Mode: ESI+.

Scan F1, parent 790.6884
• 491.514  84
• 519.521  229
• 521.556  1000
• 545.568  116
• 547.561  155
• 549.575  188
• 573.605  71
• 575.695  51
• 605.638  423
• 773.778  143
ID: The ion is C49H92NO6+. A better scan would help confirm this. It comes off at 4106 s.

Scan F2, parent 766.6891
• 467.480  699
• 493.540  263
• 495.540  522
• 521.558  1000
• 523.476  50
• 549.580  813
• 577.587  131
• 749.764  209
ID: The ion is C47H92NO6+. A better scan would help confirm this. It comes off at 4113 s.

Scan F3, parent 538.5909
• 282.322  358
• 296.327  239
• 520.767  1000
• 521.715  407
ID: Ion formula probably C36H76NO+. It comes off at 4106 s.

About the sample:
Organism or sample type: Homo sapiens
Acquired on: LTQ Orbitrap Velos
Study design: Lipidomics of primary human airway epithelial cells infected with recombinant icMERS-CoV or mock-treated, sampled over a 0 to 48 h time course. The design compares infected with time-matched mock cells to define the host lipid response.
Extract: MPLEx chloroform/methanol, lipid phase
Material: primary human airway epithelial cells
Method: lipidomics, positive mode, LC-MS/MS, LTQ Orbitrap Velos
Treatment: icMERS-CoV infection
Time: 12 h
Data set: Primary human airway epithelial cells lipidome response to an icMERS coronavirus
